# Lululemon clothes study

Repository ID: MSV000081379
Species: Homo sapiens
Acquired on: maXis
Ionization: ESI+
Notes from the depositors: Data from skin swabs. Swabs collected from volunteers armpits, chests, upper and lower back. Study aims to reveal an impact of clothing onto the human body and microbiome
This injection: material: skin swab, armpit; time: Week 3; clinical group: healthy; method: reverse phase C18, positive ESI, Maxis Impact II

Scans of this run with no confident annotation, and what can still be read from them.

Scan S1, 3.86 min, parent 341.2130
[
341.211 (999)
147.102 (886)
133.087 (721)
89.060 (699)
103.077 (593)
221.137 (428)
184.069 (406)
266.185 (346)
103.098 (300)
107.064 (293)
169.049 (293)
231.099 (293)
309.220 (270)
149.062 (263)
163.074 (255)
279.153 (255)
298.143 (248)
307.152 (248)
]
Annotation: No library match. Formula: undetermined. Fragments with one fitting formula: 103.098 C3H11N4+, 89.060 C4H9O2+. Often a marker: 89.060 (polyethylene glycol unit); isomers are possible.

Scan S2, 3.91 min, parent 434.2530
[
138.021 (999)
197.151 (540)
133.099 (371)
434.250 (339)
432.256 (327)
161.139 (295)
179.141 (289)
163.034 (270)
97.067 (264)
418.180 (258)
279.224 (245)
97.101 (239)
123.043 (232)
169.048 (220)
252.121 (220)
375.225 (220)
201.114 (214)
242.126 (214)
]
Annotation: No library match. Formula: undetermined. Fragments with one fitting formula: 161.139 C6H17N4O+, 97.101 C7H13+.

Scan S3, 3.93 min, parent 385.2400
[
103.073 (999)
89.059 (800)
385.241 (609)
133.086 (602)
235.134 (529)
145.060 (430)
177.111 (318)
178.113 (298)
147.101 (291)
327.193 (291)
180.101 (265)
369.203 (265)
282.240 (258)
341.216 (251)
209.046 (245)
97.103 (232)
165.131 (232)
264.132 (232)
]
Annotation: Best ion formula, uncertain: C17H37O9+. This scan alone may not settle the call. Some main peaks are unassigned, so the spectrum may be mixed.

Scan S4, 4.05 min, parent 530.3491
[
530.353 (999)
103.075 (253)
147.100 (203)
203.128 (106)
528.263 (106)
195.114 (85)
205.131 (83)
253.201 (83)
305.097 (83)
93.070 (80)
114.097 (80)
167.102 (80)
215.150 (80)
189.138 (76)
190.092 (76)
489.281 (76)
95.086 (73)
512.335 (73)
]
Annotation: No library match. Formula: undetermined. Fragments with one fitting formula: 95.086 C7H11+.

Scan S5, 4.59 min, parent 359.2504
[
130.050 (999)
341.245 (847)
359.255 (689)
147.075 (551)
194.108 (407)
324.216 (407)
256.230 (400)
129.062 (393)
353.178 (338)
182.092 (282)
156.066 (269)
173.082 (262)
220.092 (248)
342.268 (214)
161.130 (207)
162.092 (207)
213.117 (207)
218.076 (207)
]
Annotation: Best ion formula, uncertain: C18H35N2O5+. This scan alone may not settle the call. (p = 0.71).
Peak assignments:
  130.050: C5H8NO3+
  147.075: C5H11N2O3+
  156.066: C7H10NO3+
  161.130: C7H17N2O2+
  162.092: C10H12NO+
  173.082: C8H13O4+
  256.230: C15H30NO2+
  324.216: C18H30NO4+
  341.245: C18H33N2O4+
  359.255: C18H35N2O5+ precursor

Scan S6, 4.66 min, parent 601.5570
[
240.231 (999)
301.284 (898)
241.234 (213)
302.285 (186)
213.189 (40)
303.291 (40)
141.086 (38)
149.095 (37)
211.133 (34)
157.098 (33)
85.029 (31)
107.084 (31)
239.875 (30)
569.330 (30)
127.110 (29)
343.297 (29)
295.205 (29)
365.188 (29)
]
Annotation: Best ion formula, uncertain: C34H73N4O4+. (p = 0.87).
Peak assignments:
  240.231: C15H30NO+
  301.284: C17H37N2O2+

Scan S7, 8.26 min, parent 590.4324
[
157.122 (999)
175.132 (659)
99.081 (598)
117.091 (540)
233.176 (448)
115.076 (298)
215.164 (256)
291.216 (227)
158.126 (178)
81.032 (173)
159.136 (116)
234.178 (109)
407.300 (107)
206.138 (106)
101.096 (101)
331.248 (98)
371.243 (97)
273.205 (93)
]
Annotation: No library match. Tentative formulas, best first: C31H60NO9+ (score 0.09, explains 92%).
